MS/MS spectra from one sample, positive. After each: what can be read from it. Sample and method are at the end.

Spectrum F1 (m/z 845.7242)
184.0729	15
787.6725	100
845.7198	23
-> Probably HexCer 42:1;O3, C48H93NO9, as [M+NH4]+. This scan alone may not settle the call. Observed at 7.8 min.

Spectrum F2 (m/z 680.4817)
439.2050	3
495.2656	15	C30H40O4P+ (C12H27N lost)
551.3291	18	C34H48O4P+ (C8H19N lost)
607.3920	28	C38H56O4P+ (C4H11N lost)
663.4558	100	C42H64O4P+ (NH3 lost)
680.4792	18	precursor
-> Tentatively Tris(2,4-di-tert-butylphenyl)phosphate, CC(C)(C)c1ccc(OP(=O)(Oc2ccc(C(C)(C)C)cc2C(C)(C)C)Oc2ccc(C(C)(C)C)cc2C(C)(C)C)c(C(C)(C)C)c1 (C42H63O4P, [M+NH4]+). Class: Organic phosphoric acids and derivatives. Observed at 7.8 min.
Possible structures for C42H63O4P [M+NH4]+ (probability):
  Tris(2,4-di-tert-butylphenyl)phosphate, CC(C)(C)c1ccc(OP(=O)(Oc2ccc(C(C)(C)C)cc2C(C)(C)C)Oc2ccc(C(C)(C)C)cc2C(C)(C)C)c(C(C)(C)C)c1 (61%)
  tris(3,5-ditert-butylphenyl) phosphate, CC(C)(C)c1cc(OP(=O)(Oc2cc(C(C)(C)C)cc(C(C)(C)C)c2)Oc2cc(C(C)(C)C)cc(C(C)(C)C)c2)cc(C(C)(C)C)c1 (4%)
  other (35%)

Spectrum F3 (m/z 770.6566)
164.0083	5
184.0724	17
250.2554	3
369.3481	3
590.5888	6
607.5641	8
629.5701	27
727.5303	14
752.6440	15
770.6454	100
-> Neutral losses: H2O to 752.6440, C6H12O6 to 590.5888. No formula scored well. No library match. Observed at 7.8 min.

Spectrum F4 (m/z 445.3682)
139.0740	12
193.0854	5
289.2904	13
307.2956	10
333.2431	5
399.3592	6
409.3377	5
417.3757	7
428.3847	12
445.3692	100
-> Ion formula C29H49O3+; adduct and structure open. This scan alone may not settle the call. Observed at 7.8 min.

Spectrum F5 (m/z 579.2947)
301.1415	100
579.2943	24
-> Ion formula C32H44NaO8+; adduct and structure open. This scan alone may not settle the call. Observed at 7.8 min.

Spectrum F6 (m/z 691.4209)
301.1392	30	C16H22NaO4+
413.2662	100
691.4216	37	precursor
-> Ion formula probably C40H60NaO8+. This scan alone may not settle the call. Observed at 7.8 min.

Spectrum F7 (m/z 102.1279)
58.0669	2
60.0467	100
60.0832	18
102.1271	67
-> Ion formula probably C6H16N+. Observed at 7.9 min.

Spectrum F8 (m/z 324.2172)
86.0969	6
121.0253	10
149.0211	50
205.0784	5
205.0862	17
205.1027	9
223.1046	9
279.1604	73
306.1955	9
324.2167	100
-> Ion formula C18H30NO4+; adduct and structure open. This scan alone may not settle the call. Observed at 7.9 min.

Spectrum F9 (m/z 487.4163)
151.0754	11	C9H11O2+
165.0908	29	C10H13O2+
177.0914	13	C11H13O2+
203.1068	18	C13H15O2+
427.3564	50	C29H47O2+ (C3H8O lost)
427.3748	12
429.3699	20	C29H49O2+ (C3H6O lost)
429.3855	10
445.3766	10
487.4156	100	precursor
-> Ion formula probably C32H55O3+. Observed at 7.9 min.
Possible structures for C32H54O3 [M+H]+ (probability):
  C=CCOCc1c(O)c(C)c(C)c2c1CCC(C)(CCCC(C)CCCC(C)CCCC(C)C)O2 (21%)
  Cc1c(C)c2c(c(C)c1OCC1CO1)CCC(C)(CCCC(C)CCCC(C)CCCC(C)C)O2 (19%)
  Cc1c(C)c2c(c(C)c1O)CC(CC1CO1)C(C)(CCCC(C)CCCC(C)CCCC(C)C)O2 (8%)
  Cc1c(C)c2c(c(C)c1O)CC(OC1CC1)C(C)(CCCC(C)CCCC(C)CCCC(C)C)O2 (6%)
  other (46%)

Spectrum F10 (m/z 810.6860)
264.2689	18	C18H34N+
282.2785	2
600.6092	2
612.6108	15	C42H78NO+ (C6H14O7 lost)
614.6232	3
630.6200	51	C42H80NO2+ (C6H12O6 lost)
648.6307	8	C42H82NO3+ (C6H10O5 lost)
669.6134	2
792.6732	100	C48H90NO7+ (H2O lost)
810.6786	48	precursor
-> Tentatively the lipid HexCer 42:2;O2 (C48H91NO8, [M+H]+). Observed at 7.9 min.

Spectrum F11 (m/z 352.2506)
59.0609	4
74.0968	100	C4H12N+
86.0997	2
149.0295	6
279.0963	4
279.1531	2
352.2493	45	precursor
-> Ion formula C20H34NO4+; adduct and structure open. This scan alone may not settle the call. Observed at 8.0 min.

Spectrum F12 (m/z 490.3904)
83.0856	5	C6H11+
85.1041	3
99.0919	2
100.1114	57	C6H14N+
149.0214	3
391.2939	3
473.3946	2
490.3864	100	precursor
-> Likely formula C30H51NO4 ([M+H]+, ion C30H52NO4+). Observed at 8.0 min.

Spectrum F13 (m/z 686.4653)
149.0222	28	C8H5O3+
167.0328	8	C8H7O4+
205.0846	8	C12H13O3+
261.1509	3
279.1591	35	C16H23O4+
341.3131	4
391.2835	100	C24H39O4+
408.3151	2
-> Ion formula probably C40H64NO8+. This ion alone may not settle the call. Observed at 8.0 min.

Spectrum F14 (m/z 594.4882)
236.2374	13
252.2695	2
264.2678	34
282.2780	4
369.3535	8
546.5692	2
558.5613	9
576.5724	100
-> Ion formula probably C39H64NO3+. This ion alone may not settle the call. Some main peaks are unassigned, so the spectrum may be mixed. Observed at 8.1 min.

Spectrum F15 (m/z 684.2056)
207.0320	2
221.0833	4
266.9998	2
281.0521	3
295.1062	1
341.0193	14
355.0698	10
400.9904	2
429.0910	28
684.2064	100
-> Likely siloxane background ion. Observed at 8.1 min.

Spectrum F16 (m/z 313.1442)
91.0547	81	C7H7+
105.0279	8
149.0216	100
205.0847	25	C12H13O3+ (C7H8O lost)
212.1289	5
239.0749	9
269.0469	3
272.1646	4
278.2015	3
313.1483	47
-> Ion formula C19H21O4+; adduct and structure open. This scan alone may not settle the call. Observed at 8.2 min.

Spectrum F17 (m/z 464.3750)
74.0963	66	C4H12N+
223.0672	6
343.0125	6
429.0855	7
429.3628	7
431.0823	16
447.0914	3
447.1214	13
447.3362	7
464.3736	100	precursor
-> Ion formula probably C28H50NO4+. This scan alone may not settle the call. Observed at 8.2 min.

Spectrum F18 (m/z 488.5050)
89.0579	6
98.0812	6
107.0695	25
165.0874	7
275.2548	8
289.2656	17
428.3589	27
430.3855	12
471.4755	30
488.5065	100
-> Neutral losses: NH3 to 471.4755. Small ions: 107.0695 C4H11O3+. No formula scored well. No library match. Observed at 8.2 min.

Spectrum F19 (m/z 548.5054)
107.0497	13	C7H7O+
149.0592	32	C9H9O2+
163.1112	4	C11H15O+
167.0701	18	C9H11O3+
205.1217	3
219.1733	3
419.3522	83	C27H47O3+ (C8H19N lost)
475.4167	100	C31H55O3+ (C4H11N lost)
531.4788	14	C35H63O3+ (NH3 lost)
548.5067	93	precursor
-> Likely Irganox 1076, CCCCCCCCCCCCCCCCCCOC(=O)CCc1cc(C(C)(C)C)c(O)c(C(C)(C)C)c1 or a close isomer (C35H62O3, [M+NH4]+). Observed at 8.3 min.
Possible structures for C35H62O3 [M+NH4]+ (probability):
  Irganox 1076, CCCCCCCCCCCCCCCCCCOC(=O)CCc1cc(C(C)(C)C)c(O)c(C(C)(C)C)c1 (77%)
  octadecyl 3-(2,3-ditert-butyl-4-hydroxyphenyl)propanoate, CCCCCCCCCCCCCCCCCCOC(=O)CCc1ccc(O)c(C(C)(C)C)c1C(C)(C)C (3%)
  other (20%)

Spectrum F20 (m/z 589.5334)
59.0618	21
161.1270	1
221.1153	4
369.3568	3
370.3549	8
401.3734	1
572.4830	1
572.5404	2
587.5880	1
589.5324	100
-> Ion formula C37H69N2O3+; adduct and structure open. This ion alone may not settle the call. Observed at 8.3 min.

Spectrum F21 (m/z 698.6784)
59.0624	8
88.1133	4
369.3504	19	C27H45+
583.5425	4	C40H71O2+ (C7H17N lost)
640.6333	3
663.5676	4
663.5872	2
680.6586	2
681.5300	2
698.6792	100	precursor
-> Ion formula probably C47H88NO2+. This scan alone may not settle the call. Observed at 8.3 min.

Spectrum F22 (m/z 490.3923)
100.1133	100	C6H14N+
102.1248	14
301.1417	4
378.9166	12
-> Ion formula probably C30H52NO4+. Class: Steroids and steroid derivatives. Observed at 8.3 min.

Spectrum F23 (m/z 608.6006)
236.2344	7
238.2539	3
250.2519	31	C17H32N+
264.2667	3
268.2637	4
560.5710	3
572.5718	11
590.5888	100	C39H76NO2+ (H2O lost)
608.6055	28
-> Tentatively the lipid Cer 39:1;O2 (C39H77NO3, [M+H]+). Observed at 8.3 min.

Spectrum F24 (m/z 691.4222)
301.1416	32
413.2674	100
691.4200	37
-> Ion formula C40H60NaO8+; adduct and structure open. This scan alone may not settle the call. Observed at 8.3 min.

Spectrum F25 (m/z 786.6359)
184.0721	92	C5H15NO4P+
645.6160	100	C43H81O3+ (C2H8NO4P lost)
-> Ion formula probably C45H89NO7P+. This scan alone may not settle the call. Observed at 8.4 min.

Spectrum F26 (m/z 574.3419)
149.0226	39	C8H5O3+
205.0851	41	C12H13O3+
279.1593	100	C16H23O4+
296.1835	5
574.3395	7	precursor
-> Ion formula probably C32H48NO8+. This ion alone may not settle the call. Observed at 8.4 min.

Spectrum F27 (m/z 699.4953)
120.9642	1
253.2513	1
447.2400	1
579.5377	15
595.1736	1
601.5197	20	C37H70NaO4+ (H3PO4 lost)
639.1559	3
639.1782	1
657.1779	1
699.4980	100	precursor
-> Likely formula C37H73O8P ([M+Na]+, ion C37H73NaO8P+). This scan alone may not settle the call. Observed at 8.4 min.

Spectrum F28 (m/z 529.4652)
57.0721	1
139.1236	2
147.0444	7	C9H7O2+
165.0544	12	C9H9O3+
203.1052	8	C13H15O2+
221.1170	21	C13H17O3+
259.1700	24	C17H23O2+
277.1803	4	C17H25O3+
473.4016	12	C31H53O3+ (C4H8 lost)
529.4643	100	precursor
-> Tentatively CCCCCCCCCCCCCCCCCCOC(=O)C=Cc1cc(C(C)(C)C)c(O)c(C(C)(C)C)c1 or a related isomer (C35H60O3, [M+H]+). Observed at 8.4 min.
Possible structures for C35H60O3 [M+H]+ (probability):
  CCCCCCCCCCCCCCCCCCOC(=O)C=Cc1cc(C(C)(C)C)c(O)c(C(C)(C)C)c1 (67%)
  other (33%)

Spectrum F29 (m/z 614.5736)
313.2755	10	C19H37O3+
327.2897	18	C20H39O3+
341.3051	11	C21H41O3+
579.5359	100	C37H71O4+ (H2O + NH3 lost)
597.5415	3
614.5756	24	precursor
-> Ion formula probably C37H76NO5+. Observed at 8.5 min.

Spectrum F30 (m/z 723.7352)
102.1279	13
319.2285	11
320.2334	8
369.3518	78	C27H45+
370.3570	100
604.6068	14
622.6210	6
663.4573	6
688.5814	27
723.7402	39	precursor
-> Tentatively CCCCCCCCCCCCCCCCCCCCCCCCOC1CCC2(C)C(=CCC3C2CCC2(C)C(C(C)CCCC(C)C)CCC32)C1 or a related isomer (C51H94O, [M+H]+). Observed at 8.5 min.
Possible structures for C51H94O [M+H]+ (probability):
  CCCCCCCCCCCCCCCCCCCCCCCCOC1CCC2(C)C(=CCC3C2CCC2(C)C(C(C)CCCC(C)C)CCC32)C1 (60%)
  other (40%)

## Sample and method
Source: Mus musculus
Sample metadata: material: plasma; time: 24 weeks of age; treatment: control diet; strain: C57BL/6
Project: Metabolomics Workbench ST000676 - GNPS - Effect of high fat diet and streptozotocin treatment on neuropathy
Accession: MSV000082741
